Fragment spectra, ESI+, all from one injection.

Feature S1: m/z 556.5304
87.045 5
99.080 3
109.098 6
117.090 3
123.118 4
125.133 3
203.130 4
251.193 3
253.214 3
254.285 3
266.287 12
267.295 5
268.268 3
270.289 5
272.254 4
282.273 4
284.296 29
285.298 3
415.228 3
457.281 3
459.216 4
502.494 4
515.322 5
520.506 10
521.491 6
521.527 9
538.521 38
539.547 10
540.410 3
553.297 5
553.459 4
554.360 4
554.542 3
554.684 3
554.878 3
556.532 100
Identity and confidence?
Tentatively the lipid Cer 34:0;O3 (C34H69NO4, [M+H]+). Retention time: 9.4 min.

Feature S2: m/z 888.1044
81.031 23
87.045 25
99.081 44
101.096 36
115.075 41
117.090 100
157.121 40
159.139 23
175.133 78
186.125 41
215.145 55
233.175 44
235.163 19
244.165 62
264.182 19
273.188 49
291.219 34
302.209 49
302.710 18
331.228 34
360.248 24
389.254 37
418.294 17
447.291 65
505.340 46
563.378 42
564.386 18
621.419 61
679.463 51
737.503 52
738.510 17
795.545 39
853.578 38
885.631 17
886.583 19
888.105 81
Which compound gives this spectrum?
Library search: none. Formula: undetermined. By mass alone: 115.075 C6H11O2+, 99.081 C6H11O+. Retention time: 9.4 min.

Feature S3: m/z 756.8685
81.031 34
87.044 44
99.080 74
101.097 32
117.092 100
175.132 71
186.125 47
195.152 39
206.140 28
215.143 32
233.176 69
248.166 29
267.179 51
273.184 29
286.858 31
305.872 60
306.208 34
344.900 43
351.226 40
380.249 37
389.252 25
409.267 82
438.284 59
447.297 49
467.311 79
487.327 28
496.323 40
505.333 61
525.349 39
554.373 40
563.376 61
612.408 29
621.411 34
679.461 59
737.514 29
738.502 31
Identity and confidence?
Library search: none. Formula: undetermined. By mass alone: 99.080 C6H11O+, 87.044 C4H7O2+. Retention time: 9.4 min.

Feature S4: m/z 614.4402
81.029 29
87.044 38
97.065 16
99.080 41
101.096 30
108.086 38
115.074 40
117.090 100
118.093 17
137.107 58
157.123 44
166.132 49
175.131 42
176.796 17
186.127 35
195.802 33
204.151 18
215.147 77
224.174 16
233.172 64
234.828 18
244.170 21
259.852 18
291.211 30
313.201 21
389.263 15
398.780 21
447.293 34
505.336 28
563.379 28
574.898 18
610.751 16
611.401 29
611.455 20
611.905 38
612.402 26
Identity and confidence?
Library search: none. Formula: undetermined. By mass alone: 157.123 C9H17O2+, 137.107 C8H13N2+, 97.065 C6H9O+, 87.044 C4H7O2+. Retention time: 9.5 min.

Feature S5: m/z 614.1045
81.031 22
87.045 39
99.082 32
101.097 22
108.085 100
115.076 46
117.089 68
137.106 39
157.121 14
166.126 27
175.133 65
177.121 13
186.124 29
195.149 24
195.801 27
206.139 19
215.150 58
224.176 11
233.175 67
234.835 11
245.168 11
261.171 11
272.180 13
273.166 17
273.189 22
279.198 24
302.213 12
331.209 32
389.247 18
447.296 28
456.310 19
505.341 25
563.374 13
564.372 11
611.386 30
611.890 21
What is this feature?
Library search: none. Formula: undetermined. By mass alone: 101.097 C6H13O+, 87.045 C4H7O2+. Retention time: 9.6 min.

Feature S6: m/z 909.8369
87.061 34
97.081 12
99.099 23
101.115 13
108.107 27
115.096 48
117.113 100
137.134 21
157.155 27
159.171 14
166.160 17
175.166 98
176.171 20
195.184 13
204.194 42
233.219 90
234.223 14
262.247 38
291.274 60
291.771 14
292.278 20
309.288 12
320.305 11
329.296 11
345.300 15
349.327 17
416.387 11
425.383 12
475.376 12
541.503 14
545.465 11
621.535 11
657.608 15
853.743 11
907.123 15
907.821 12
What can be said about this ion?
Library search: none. Formula: undetermined. By mass alone: 166.160 C11H20N+, 117.113 C4H13N4+. Retention time: 9.6 min.

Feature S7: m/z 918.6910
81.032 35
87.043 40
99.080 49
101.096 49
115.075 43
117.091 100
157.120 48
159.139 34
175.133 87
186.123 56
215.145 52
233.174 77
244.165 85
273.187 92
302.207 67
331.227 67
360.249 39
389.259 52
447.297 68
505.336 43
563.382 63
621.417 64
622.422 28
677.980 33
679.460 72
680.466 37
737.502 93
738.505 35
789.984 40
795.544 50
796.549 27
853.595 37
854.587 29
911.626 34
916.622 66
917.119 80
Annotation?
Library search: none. Formula: undetermined. By mass alone: 117.091 C6H13O2+, 115.075 C6H11O2+, 101.096 C6H13O+, 99.080 C6H11O+, 87.043 C4H7O2+. Retention time: 9.6 min.

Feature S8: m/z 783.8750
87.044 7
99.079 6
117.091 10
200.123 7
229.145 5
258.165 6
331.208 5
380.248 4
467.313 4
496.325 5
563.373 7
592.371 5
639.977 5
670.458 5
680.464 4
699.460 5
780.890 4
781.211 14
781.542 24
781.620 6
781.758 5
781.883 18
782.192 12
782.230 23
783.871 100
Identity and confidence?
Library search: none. Formula: undetermined. By mass alone: 117.091 C6H13O2+, 87.044 C4H7O2+. Retention time: 9.7 min.

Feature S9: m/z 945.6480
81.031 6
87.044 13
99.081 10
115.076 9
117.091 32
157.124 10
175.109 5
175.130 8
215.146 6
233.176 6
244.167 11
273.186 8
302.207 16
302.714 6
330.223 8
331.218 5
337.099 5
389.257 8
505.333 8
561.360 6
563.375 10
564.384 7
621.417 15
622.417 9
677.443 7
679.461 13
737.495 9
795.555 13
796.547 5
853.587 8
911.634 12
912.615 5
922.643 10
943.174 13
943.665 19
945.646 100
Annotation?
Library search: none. Formula: undetermined. By mass alone: 117.091 C6H13O2+, 115.076 C6H11O2+, 87.044 C4H7O2+. Retention time: 9.8 min.

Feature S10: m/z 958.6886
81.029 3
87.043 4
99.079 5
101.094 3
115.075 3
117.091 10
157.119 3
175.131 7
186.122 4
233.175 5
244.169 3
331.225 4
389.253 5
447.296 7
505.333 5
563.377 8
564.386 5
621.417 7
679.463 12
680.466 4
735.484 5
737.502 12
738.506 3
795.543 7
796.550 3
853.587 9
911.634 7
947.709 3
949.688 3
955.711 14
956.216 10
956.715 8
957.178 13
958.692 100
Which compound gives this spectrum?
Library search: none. Formula: undetermined. By mass alone: 117.091 C6H13O2+, 115.075 C6H11O2+, 87.043 C4H7O2+. Retention time: 9.8 min.

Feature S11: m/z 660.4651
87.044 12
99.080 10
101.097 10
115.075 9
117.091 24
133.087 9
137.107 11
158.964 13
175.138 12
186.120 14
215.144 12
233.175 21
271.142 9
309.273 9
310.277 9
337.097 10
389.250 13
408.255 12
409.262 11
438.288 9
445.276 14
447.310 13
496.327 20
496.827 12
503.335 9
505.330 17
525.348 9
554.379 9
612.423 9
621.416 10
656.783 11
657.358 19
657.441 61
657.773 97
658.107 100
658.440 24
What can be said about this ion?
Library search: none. Formula: undetermined. By mass alone: 137.107 C8H13N2+, 117.091 C6H13O2+, 99.080 C6H11O+, 87.044 C4H7O2+. Retention time: 9.9 min.

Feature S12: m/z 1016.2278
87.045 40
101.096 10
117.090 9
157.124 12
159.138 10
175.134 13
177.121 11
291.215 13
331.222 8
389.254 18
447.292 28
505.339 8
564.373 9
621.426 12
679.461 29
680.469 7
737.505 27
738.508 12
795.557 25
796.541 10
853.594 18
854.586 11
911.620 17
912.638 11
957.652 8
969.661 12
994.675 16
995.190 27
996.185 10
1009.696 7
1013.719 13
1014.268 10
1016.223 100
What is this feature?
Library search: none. Formula: undetermined. By mass alone: 159.138 C9H19O2+, 101.096 C6H13O+. Retention time: 10.2 min.

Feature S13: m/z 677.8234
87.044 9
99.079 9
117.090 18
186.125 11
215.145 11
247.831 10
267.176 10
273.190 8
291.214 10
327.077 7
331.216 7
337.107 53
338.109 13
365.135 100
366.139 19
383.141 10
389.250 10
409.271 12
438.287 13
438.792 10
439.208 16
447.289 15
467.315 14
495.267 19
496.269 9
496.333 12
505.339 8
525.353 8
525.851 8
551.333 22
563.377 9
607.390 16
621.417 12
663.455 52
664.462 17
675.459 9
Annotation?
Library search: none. Formula: undetermined. By mass alone: 87.044 C4H7O2+. Retention time: 10.3 min.

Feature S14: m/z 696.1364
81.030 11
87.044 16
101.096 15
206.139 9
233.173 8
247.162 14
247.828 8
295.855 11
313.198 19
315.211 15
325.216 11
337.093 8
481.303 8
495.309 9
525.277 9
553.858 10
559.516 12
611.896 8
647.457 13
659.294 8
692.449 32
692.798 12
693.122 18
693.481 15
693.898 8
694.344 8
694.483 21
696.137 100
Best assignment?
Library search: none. Formula: undetermined. By mass alone: 101.096 C6H13O+, 87.044 C4H7O2+. Retention time: 10.4 min.

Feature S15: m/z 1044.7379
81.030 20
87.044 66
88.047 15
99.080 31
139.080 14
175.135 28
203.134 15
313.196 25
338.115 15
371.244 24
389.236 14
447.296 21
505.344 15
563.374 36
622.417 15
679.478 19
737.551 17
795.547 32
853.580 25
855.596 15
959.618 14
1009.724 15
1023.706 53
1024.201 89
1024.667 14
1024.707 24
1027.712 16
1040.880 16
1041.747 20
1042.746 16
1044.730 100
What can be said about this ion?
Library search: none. Formula: undetermined. Precursor loses NH3 to 1027.712. By mass alone: 87.044 C4H7O2+. Retention time: 10.5 min.

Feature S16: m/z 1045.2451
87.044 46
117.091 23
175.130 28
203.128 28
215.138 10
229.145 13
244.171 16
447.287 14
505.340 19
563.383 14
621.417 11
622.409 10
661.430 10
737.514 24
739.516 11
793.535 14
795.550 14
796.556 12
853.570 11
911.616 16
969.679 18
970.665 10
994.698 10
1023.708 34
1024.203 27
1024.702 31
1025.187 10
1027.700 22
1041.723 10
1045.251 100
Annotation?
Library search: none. Formula: undetermined. By mass alone: 117.091 C6H13O2+, 87.044 C4H7O2+. Retention time: 10.5 min.

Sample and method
Species: Homo sapiens
Instrument: maXis
Run details: material: feces
Data set: Danone fermentation study
Tags: fecal, fermentation, fermented foods
MassIVE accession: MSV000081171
